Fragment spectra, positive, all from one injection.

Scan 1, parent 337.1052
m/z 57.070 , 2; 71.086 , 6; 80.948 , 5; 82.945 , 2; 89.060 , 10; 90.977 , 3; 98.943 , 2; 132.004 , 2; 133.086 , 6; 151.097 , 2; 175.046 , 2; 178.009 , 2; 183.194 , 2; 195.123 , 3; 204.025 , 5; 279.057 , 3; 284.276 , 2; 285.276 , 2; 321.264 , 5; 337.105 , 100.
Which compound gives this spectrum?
Ion formula probably C18H18NaO5+. This ion alone may not settle the call. RT 6.1 min.

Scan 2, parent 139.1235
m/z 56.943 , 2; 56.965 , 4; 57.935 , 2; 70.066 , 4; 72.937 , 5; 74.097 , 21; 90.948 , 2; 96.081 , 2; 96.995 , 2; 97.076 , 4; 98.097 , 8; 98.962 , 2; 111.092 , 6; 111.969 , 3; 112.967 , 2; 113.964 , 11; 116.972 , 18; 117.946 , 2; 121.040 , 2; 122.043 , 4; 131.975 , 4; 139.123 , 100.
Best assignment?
Losses from the precursor: C2H4 to 111.092, C3H6 to 97.076. Ion formula probably C8H15N2+. The call may need more than this one scan. RT 5.9 min.

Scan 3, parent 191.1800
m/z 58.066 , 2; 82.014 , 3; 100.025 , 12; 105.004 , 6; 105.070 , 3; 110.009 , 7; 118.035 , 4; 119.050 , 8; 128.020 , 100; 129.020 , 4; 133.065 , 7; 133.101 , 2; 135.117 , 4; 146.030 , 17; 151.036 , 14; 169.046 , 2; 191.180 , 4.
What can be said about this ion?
Ion formula probably C14H23+. A better scan would help confirm this. Much of the strong signal is not assigned to this ion. RT 6.0 min.

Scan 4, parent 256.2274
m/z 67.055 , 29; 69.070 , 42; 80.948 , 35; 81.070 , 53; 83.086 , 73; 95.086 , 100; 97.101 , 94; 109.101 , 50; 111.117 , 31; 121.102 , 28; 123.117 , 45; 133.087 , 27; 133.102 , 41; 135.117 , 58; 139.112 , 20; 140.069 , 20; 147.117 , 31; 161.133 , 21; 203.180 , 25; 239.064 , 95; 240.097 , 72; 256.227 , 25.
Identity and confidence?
Fragments: 135.117 C10H15+, 97.101 C7H13+, 95.086 C7H11+, 83.086 C6H11+. Ion formula probably C15H30NO2+. (p = 0.87). RT 5.9 min.

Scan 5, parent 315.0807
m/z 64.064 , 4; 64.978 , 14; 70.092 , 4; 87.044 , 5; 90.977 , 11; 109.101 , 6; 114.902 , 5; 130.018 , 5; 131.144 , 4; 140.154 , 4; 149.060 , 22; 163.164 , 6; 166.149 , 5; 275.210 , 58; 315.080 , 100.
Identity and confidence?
The ion is C10H16N2NaO8+. This ion alone may not settle the call. RT 6.1 min.

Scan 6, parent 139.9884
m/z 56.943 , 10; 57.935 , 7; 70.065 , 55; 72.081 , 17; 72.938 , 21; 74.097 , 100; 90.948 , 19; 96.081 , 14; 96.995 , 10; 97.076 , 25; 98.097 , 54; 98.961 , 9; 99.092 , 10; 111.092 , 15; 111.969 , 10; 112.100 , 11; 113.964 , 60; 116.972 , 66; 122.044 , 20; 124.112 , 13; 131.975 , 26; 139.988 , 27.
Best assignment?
Reads as inorganic or metal-containing ion. A better scan would help confirm this. (p = 0.78). RT 6.1 min.

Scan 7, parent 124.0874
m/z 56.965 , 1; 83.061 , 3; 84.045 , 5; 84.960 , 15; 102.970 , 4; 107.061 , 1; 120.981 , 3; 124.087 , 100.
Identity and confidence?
Ion formula probably C6H10N3+. The call may need more than this one scan. RT 6.1 min.

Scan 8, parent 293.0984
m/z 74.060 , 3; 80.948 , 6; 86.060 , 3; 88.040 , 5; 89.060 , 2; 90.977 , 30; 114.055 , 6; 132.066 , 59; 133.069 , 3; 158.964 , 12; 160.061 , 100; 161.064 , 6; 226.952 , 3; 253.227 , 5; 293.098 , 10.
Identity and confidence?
Fragment formulas: 160.061 C6H10NO4+, 132.066 C5H10NO3+, 114.055 C5H8NO2+, 88.040 C3H6NO2+. [M+H]+ of C10H16N2O8; best candidate, uncertain: EDTA, O=C(O)CN(CCN(CC(=O)O)CC(=O)O)CC(=O)O. (p = 0.64). RT 6.1 min.
Candidates for C10H16N2O8 [M+H]+, with the chance of each: 64% EDTA, O=C(O)CN(CCN(CC(=O)O)CC(=O)O)CC(=O)O; 36% none of these

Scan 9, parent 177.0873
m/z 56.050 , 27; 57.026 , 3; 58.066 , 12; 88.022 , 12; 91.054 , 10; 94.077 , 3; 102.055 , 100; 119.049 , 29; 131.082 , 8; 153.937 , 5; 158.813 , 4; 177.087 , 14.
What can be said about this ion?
Losses from the precursor: C2H5NO2 to 102.055. Main product ions: 131.082 C5H11N2O2+, 102.055 C4H8NO2+, 58.066 C3H8N+, 56.050 C3H6N+. Likely Ethylenediaminediacetic acid, O=C(O)CNCCNCC(=O)O (C6H12N2O4, [M+H]+). (p = 0.70). RT 6.2 min.
Candidates for C6H12N2O4 [M+H]+, with the chance of each: 70% Ethylenediaminediacetic acid, O=C(O)CNCCNCC(=O)O; 11% 2-[2-aminoethyl(carboxymethyl)amino]acetic acid, NCCN(CC(=O)O)CC(=O)O; 19% none of these

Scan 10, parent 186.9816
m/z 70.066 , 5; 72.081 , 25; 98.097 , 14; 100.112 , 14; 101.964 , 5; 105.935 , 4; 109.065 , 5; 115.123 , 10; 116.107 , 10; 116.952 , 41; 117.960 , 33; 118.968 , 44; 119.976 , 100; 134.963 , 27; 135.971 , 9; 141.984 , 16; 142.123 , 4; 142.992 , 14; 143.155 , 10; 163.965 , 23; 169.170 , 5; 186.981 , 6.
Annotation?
Reads as inorganic or metal-containing ion. (p = 0.80). RT 5.9 min.

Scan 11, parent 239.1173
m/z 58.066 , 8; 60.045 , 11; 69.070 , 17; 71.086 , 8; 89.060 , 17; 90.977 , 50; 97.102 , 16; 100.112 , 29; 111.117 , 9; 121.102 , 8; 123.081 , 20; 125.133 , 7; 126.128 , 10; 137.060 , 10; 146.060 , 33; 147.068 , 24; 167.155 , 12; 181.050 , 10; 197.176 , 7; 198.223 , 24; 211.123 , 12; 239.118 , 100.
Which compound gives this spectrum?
Losses from the precursor: CO to 211.123. Ion formula probably C15H15N2O+. The call may need more than this one scan. RT 6.0 min.

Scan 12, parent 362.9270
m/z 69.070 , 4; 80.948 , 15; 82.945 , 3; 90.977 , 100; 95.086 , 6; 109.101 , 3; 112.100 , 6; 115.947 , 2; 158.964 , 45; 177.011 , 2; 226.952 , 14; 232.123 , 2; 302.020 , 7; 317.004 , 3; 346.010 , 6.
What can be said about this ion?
Reads as salt cluster ion (C5H5O10Na6+). (p = 0.94). RT 6.2 min.

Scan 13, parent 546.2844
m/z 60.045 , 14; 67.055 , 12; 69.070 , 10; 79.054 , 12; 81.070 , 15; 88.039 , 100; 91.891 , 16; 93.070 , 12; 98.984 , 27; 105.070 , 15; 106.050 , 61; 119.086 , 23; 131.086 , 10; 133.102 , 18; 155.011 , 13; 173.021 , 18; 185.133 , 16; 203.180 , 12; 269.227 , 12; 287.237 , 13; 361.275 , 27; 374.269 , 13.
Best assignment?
Fragments: 106.050 C3H8NO3+, 88.039 C3H6NO2+. Tentatively the lipid LPS 20:4 (C26H44NO9P, [M+H]+). (p = 0.56). RT 6.1 min.

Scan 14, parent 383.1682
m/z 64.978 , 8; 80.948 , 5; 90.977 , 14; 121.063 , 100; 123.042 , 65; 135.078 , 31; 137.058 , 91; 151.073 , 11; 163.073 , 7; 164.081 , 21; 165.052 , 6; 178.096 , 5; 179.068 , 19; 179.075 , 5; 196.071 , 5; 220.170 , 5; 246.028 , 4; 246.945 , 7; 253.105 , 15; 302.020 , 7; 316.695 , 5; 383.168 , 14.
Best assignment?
Ion formula probably C17H28NaO8+. This ion alone may not settle the call. (p = 0.85). RT 6.0 min.

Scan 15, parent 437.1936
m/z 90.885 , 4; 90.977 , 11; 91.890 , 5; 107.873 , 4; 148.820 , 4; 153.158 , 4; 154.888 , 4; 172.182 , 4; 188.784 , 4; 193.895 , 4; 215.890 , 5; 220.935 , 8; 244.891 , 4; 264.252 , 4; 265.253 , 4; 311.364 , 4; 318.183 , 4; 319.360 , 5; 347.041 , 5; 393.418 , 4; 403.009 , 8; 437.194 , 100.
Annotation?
Ion formula probably C24H30NaO6+. A better scan would help confirm this. RT 6.0 min.

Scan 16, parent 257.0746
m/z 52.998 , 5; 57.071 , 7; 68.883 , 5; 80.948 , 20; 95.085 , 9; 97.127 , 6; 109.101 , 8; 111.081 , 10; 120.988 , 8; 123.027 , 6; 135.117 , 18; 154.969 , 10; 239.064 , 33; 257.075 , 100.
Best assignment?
Losses from the precursor: H2O to 239.064. [M+Na]+ of C8H14N2O6; best candidate, uncertain: Ethylenediaminetriacetic acid, O=C(O)CNCCN(CC(=O)O)CC(=O)O. Likely class: Carboxylic acids and derivatives. This ion alone may not settle the call. (p = 0.59). RT 6.1 min.

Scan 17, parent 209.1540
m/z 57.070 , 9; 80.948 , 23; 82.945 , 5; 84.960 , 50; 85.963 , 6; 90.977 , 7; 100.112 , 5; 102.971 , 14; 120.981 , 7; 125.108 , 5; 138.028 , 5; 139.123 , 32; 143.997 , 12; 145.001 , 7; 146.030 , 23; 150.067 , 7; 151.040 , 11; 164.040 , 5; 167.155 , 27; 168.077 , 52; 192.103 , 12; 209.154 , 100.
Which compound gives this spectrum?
Ion formula probably C13H21O2+. The call may need more than this one scan. Much of the strong signal is not assigned to this ion. RT 5.9 min.

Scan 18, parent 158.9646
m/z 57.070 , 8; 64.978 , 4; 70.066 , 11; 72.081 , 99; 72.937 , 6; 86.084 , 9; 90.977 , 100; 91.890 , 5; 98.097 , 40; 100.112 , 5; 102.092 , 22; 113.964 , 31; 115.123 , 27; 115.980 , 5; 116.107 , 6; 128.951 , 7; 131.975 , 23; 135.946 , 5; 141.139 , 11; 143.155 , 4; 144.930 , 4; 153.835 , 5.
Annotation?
Reads as inorganic or metal-containing ion. A better scan would help confirm this. (p = 0.78). RT 6.2 min.

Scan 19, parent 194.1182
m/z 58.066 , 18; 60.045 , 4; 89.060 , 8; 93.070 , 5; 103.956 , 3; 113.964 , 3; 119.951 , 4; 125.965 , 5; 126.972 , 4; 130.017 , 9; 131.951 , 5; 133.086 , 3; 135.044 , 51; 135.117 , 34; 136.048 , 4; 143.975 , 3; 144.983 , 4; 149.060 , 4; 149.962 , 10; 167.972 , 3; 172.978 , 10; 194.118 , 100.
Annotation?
Losses from the precursor: C3H9N to 135.044. Main product ions: 135.117 C10H15+, 135.044 C8H7O2+, 58.066 C3H8N+. Ion formula probably C11H16NO2+. (p = 0.80). RT 6.1 min.
Candidates, with the chance of each: 30% (3-carboxyphenyl)methyl-trimethylazanium, C[N+](C)(C)Cc1cccc(C(=O)O)c1 as [M]+; 17% (4-carboxyphenyl)methyl-trimethylazanium, C[N+](C)(C)Cc1ccc(C(=O)O)cc1 as [M]+; 7% 1,3-Benzodioxolylbutanamine, CCC(N)Cc1ccc2c(c1)OCO2 as [M+H]+; 46% none of these

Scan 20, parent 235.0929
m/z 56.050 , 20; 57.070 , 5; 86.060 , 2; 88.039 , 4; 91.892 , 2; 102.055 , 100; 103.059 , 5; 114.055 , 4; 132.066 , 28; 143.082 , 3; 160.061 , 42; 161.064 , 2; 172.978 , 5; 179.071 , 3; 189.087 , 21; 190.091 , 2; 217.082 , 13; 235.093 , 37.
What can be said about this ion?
Losses from the precursor: H2O to 217.082, CH2O2 to 189.087, C2H5NO2 to 160.061. Likely Ethylenediaminetriacetic acid, O=C(O)CNCCN(CC(=O)O)CC(=O)O (C8H14N2O6, [M+H]+). (p = 0.71). RT 6.0 min.
Candidates for C8H14N2O6 [M+H]+, with the chance of each: 71% Ethylenediaminetriacetic acid, O=C(O)CNCCN(CC(=O)O)CC(=O)O; 29% none of these

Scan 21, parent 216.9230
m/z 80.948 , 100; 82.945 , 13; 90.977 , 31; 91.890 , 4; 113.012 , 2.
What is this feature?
Reads as salt cluster ion (C2O2ClF3Na3+). (p = 0.97). RT 6.2 min.

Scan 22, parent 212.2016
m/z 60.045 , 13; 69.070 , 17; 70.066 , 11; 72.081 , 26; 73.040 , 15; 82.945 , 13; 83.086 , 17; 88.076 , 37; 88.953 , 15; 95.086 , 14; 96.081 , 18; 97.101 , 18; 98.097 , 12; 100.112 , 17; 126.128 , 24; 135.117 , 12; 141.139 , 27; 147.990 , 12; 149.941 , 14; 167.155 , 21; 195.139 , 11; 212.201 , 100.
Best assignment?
Main product ions: 126.128 C8H16N+, 88.076 C4H10NO+, 72.081 C4H10N+. C13H26NO+; most likely C13H25NO as [M+H]+. No structure assigned. (p = 0.71). RT 6.0 min.

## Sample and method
Species: Rattus norvegicus
Acquired on: Q Exactive
Sex: male
Project: Nicotine Feeding Response Metabolomics
